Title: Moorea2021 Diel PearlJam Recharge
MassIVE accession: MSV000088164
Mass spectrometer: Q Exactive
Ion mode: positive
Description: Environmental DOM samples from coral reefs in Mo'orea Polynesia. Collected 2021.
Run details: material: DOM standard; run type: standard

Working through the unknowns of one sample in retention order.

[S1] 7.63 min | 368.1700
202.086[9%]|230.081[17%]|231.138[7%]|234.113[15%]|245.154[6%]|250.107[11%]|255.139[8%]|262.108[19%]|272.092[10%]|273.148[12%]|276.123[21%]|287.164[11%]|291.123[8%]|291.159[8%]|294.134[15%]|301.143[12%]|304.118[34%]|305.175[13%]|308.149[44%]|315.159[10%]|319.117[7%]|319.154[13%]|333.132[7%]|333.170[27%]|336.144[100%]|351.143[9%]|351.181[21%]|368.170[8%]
C18H26NO7+; most likely C18H25NO7 as [M+H]+. No structure assigned. (p = 0.86).
Annotated peaks: 368.170: C18H26NO7+ precursor; 351.143: C18H23O7+; 336.144: C17H22NO6+; 333.132: C18H21O6+; 319.117: C17H19O6+; 308.149: C16H22NO5+; 304.118: C16H18NO5+; 294.134: C15H20NO5+; 291.159: C17H23O4+; 291.123: C16H19O5+; 276.123: C15H18NO4+; 273.148: C17H21O3+; 272.092: C15H14NO4+; 262.108: C14H16NO4+; 255.139: C17H19O2+; 250.107: C13H16NO4+; 245.154: C16H21O2+; 234.113: C13H16NO3+; 231.138: C15H19O2+; 202.086: C12H12NO2+

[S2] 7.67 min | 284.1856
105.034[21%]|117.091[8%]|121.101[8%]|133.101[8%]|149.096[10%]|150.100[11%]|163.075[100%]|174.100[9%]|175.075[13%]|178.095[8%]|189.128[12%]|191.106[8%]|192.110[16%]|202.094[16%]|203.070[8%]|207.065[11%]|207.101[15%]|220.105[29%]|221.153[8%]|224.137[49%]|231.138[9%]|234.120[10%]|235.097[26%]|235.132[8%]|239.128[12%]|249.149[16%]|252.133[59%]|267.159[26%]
C15H26NO4+; most likely C15H22O4 as [M+NH4]+. No structure assigned.

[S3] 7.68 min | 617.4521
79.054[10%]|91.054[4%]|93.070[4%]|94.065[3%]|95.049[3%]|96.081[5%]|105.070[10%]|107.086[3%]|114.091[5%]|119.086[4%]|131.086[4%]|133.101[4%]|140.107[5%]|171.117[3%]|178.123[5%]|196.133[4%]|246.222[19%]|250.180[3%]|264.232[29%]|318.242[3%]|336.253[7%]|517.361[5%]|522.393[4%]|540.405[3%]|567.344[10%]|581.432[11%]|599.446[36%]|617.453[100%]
C36H61N2O6+; most likely C36H60N2O6 as [M+H]+. No structure assigned. (p = 0.83).
Annotated peaks: 617.453: C36H61N2O6+ precursor; 581.432: C36H57N2O4+; 540.405: C34H54NO4+; 522.393: C34H52NO3+; 336.253: C20H34NO3+; 318.242: C20H32NO2+; 264.232: C17H30NO+; 250.180: C15H24NO2+; 246.222: C17H28N+; 196.133: C11H18NO2+; 178.123: C11H16NO+; 171.117: C13H15+; 140.107: C8H14NO+; 133.101: C10H13+; 131.086: C10H11+; 119.086: C9H11+; 114.091: C6H12NO+; 107.086: C8H11+; 105.070: C8H9+; 96.081: C6H10N+; 95.049: C6H7O+; 94.065: C6H8N+; 93.070: C7H9+; 91.054: C7H7+; 79.054: C6H7+

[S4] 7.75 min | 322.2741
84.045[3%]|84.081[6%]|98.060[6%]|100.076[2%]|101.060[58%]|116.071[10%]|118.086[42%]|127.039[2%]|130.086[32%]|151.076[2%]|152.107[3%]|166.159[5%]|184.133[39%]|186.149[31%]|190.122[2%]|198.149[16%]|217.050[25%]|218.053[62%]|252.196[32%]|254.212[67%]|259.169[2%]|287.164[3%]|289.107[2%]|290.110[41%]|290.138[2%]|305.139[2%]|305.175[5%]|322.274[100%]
C20H36NO2+; most likely C20H35NO2 as [M+H]+. No structure assigned. A better scan would help confirm this. (p = 0.83).
Annotated peaks: 322.274: C20H36NO2+ precursor; 254.212: C15H28NO2+; 252.196: C15H26NO2+; 198.149: C11H20NO2+; 186.149: C10H20NO2+; 184.133: C10H18NO2+; 166.159: C11H20N+; 152.107: C9H14NO+; 130.086: C6H12NO2+; 118.086: C5H12NO2+; 116.071: C5H10NO2+; 101.060: C5H9O2+; 98.060: C5H8NO+; 84.081: C5H10N+

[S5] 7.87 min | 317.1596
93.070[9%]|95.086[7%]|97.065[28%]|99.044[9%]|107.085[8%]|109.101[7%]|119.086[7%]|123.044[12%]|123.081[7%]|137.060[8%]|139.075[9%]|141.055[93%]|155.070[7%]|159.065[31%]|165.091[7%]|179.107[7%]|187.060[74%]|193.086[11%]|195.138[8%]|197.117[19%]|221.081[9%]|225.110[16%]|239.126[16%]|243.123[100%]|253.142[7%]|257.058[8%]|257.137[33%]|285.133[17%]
C15H25O7+; most likely C15H24O7 as [M+H]+. No structure assigned. (p = 0.89).
Annotated peaks: 285.133: C14H21O6+; 243.123: C12H19O5+; 221.081: C12H13O4+; 197.117: C11H17O3+; 195.138: C12H19O2+; 187.060: C8H11O5+; 179.107: C11H15O2+; 165.091: C10H13O2+; 159.065: C7H11O4+; 155.070: C8H11O3+; 141.055: C7H9O3+; 139.075: C8H11O2+; 137.060: C8H9O2+; 123.081: C8H11O+; 123.044: C7H7O2+; 119.086: C9H11+; 109.101: C8H13+; 107.085: C8H11+; 99.044: C5H7O2+; 97.065: C6H9O+; 95.086: C7H11+; 93.070: C7H9+

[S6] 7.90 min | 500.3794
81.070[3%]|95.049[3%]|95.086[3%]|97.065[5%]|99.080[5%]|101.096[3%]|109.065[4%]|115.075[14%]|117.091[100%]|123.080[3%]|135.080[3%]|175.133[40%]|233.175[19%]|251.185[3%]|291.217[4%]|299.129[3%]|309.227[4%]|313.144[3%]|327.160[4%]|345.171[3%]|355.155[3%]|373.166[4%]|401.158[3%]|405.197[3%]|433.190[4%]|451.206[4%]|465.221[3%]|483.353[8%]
Likely PPG (8), CC(O)COC(C)COC(C)COC(C)COC(C)COC(C)COC(C)COC(C)CO (C24H50O9, [M+NH4]+). (p = 0.74).
Ranked candidates for C24H50O9 [M+NH4]+: 74% PPG (8), CC(O)COC(C)COC(C)COC(C)COC(C)COC(C)COC(C)COC(C)CO; 5% OCCCOCCCOCCCOCCCOCCCOCCCOCCCOCCCO; 4% CC(O)COC(C)COC(C)COC(C)COCC(C)OCC(C)OCC(C)OCC(C)O; 17% none of these
Annotated peaks: 483.353: C24H51O9+; 233.175: C12H25O4+; 175.133: C9H19O3+; 117.091: C6H13O2+; 115.075: C6H11O2+; 99.080: C6H11O+; 97.065: C6H9O+

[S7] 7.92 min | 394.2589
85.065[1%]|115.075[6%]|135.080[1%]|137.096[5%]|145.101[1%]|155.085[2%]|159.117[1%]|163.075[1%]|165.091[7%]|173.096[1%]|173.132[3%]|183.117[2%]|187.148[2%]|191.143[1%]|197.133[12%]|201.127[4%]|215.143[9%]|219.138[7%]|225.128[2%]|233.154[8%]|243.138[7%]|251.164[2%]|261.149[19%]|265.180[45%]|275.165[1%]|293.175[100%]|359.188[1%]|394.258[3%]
Candidate ion formulas, none certain: C22H36NO5+, score 0.86. If C22H36NO5+: peaks explained: 293.175 C17H25O4+, 265.180 C16H25O3+, 261.149 C16H21O3+, 233.154 C15H21O2+, 219.138 C14H19O2+, 215.143 C15H19O+, 201.127 C14H17O+, 197.133 C15H17+, 165.091 C10H13O2+, 137.096 C9H13O+, 115.075 C6H11O2+.

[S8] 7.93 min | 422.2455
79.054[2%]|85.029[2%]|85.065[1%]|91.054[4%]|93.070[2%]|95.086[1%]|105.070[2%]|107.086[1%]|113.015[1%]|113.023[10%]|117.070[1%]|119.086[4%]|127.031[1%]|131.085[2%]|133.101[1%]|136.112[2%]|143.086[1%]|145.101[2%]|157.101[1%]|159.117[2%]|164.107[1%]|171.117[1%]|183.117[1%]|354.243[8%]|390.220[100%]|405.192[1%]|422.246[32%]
Best ion formula, uncertain: C24H37ClNO3+. A better scan would help confirm this. (p = 0.69).
Annotated peaks: 422.246: C24H37ClNO3+ precursor; 390.220: C23H33ClNO2+; 354.243: C23H32NO2+; 119.086: C9H11+; 113.023: C5H5O3+; 91.054: C7H7+

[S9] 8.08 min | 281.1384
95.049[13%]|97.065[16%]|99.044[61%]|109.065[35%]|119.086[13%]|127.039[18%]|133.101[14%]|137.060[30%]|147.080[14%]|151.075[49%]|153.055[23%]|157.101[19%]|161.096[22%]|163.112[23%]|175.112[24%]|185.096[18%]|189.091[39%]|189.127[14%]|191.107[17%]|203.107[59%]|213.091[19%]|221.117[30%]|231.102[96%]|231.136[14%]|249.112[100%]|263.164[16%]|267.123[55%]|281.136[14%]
C15H21O5+; most likely C15H20O5 as [M+H]+. No structure assigned. (p = 0.89).
Annotated peaks: 281.136: C15H21O5+ precursor; 267.123: C14H19O5+; 249.112: C14H17O4+; 231.102: C14H15O3+; 221.117: C13H17O3+; 213.091: C14H13O2+; 203.107: C13H15O2+; 191.107: C12H15O2+; 189.127: C13H17O+; 189.091: C12H13O2+; 185.096: C13H13O+; 175.112: C12H15O+; 163.112: C11H15O+; 161.096: C11H13O+; 157.101: C12H13+; 153.055: C8H9O3+; 151.075: C9H11O2+; 147.080: C10H11O+; 137.060: C8H9O2+; 133.101: C10H13+; 127.039: C6H7O3+; 119.086: C9H11+; 109.065: C7H9O+; 99.044: C5H7O2+; 97.065: C6H9O+; 95.049: C6H7O+

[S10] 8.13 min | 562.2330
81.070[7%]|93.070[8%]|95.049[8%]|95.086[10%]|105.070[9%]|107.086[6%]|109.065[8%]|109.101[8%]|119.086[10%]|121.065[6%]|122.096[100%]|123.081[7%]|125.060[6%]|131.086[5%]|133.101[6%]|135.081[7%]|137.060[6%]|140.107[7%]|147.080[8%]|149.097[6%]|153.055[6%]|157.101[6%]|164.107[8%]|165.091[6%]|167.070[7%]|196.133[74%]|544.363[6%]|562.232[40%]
Small ions: 167.070 C9H11O3+, 165.091 C10H13O2+, 164.107 C10H14NO+, 157.101 C12H13+, 153.055 C8H9O3+, 149.097 C10H13O+, 140.107 C8H14NO+, 137.060 C8H9O2+, 135.081 C9H11O+, 133.101 C10H13+, 131.086 C10H11+, 125.060 C7H9O2+, 123.081 C8H11O+, 122.096 C8H12N+, 121.065 C8H9O+, 119.086 C9H11+, 109.101 C8H13+, 109.065 C7H9O+, 107.086 C8H11+, 105.070 C8H9+, 95.086 C7H11+, 95.049 C6H7O+, 93.070 C7H9+, 81.070 C6H9+. Candidate ion formulas, none certain: C21H40NO16+, score 0.37.

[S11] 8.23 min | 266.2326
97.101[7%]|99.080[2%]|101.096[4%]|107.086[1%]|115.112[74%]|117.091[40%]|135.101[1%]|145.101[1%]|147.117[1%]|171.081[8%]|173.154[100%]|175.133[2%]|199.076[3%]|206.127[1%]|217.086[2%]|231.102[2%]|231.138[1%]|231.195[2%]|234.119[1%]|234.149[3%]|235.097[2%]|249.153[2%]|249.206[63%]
Likely Tri(propylene glycol) butyl ether, CCCCOCC(C)OCC(C)OCC(C)O (C13H28O4, [M+NH4]+). (p = 0.71).
Ranked candidates for C13H28O4 [M+NH4]+: 71% Tri(propylene glycol) butyl ether, CCCCOCC(C)OCC(C)OCC(C)O; 8% 3-[3-(3-butoxypropoxy)propoxy]propan-1-ol, CCCCOCCCOCCCOCCCO; 21% none of these
Annotated peaks: 249.206: C13H29O4+; 173.154: C10H21O2+; 117.091: C6H13O2+; 115.112: C7H15O+; 101.096: C6H13O+; 97.101: C7H13+

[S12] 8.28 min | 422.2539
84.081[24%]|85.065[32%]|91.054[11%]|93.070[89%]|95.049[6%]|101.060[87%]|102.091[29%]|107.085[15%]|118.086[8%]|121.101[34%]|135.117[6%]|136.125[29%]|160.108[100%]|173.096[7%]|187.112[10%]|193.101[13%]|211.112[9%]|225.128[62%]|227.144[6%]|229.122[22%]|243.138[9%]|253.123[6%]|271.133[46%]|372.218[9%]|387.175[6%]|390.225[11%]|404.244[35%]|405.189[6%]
Best ion formula, uncertain: C23H36NO6+. A better scan would help confirm this. (p = 0.86).
Annotated peaks: 404.244: C23H34NO5+; 243.138: C16H19O2+; 229.122: C15H17O2+; 227.144: C16H19O+; 225.128: C16H17O+; 211.112: C15H15O+; 193.101: C15H13+; 187.112: C13H15O+; 173.096: C12H13O+; 135.117: C10H15+; 121.101: C9H13+; 118.086: C5H12NO2+; 107.085: C8H11+; 102.091: C5H12NO+; 101.060: C5H9O2+; 95.049: C6H7O+; 93.070: C7H9+; 91.054: C7H7+; 85.065: C5H9O+; 84.081: C5H10N+

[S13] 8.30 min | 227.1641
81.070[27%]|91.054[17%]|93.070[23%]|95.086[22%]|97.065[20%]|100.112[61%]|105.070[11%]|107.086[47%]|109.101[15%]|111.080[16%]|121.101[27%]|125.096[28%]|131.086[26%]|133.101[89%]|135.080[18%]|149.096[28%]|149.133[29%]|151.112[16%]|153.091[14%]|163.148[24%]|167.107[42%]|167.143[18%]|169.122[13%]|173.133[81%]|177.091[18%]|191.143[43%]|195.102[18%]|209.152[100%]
C13H23O3+; most likely C13H22O3 as [M+H]+. No structure assigned. (p = 0.87).
Ranked candidates for C13H22O3 [M+H]+: 21% tridecane-2,7,12-trione, CC(=O)CCCCC(=O)CCCCC(C)=O; 79% none of these
Annotated peaks: 191.143: C13H19O+; 173.133: C13H17+; 169.122: C10H17O2+; 167.143: C11H19O+; 167.107: C10H15O2+; 163.148: C12H19+; 153.091: C9H13O2+; 151.112: C10H15O+; 149.133: C11H17+; 149.096: C10H13O+; 133.101: C10H13+; 131.086: C10H11+; 125.096: C8H13O+; 121.101: C9H13+; 111.080: C7H11O+; 109.101: C8H13+; 107.086: C8H11+; 105.070: C8H9+; 97.065: C6H9O+; 95.086: C7H11+; 93.070: C7H9+; 91.054: C7H7+; 81.070: C6H9+

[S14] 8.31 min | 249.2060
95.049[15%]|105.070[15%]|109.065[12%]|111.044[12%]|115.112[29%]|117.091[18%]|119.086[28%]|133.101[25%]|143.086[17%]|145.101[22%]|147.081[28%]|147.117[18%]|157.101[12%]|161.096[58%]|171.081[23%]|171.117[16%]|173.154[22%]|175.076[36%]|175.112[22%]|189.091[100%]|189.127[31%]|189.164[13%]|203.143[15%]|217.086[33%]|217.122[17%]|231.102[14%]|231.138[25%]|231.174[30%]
Best ion formula, uncertain: C13H29O4+. A better scan would help confirm this. Much of the strong signal is not assigned to this ion.

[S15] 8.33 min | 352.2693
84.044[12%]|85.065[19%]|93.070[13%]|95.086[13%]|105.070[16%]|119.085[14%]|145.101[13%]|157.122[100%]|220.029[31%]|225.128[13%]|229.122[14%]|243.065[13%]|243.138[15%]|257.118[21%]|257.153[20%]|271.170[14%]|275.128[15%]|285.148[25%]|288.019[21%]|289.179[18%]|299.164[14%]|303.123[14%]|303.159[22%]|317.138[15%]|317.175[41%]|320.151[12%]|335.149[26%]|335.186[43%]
[M+NH4]+ of C17H34O6; a weak lead is 2-[2-[2-(2-ethoxyethoxy)ethoxy]ethoxy]ethyl heptanoate, CCCCCCC(=O)OCCOCCOCCOCCOCC or something close to it.
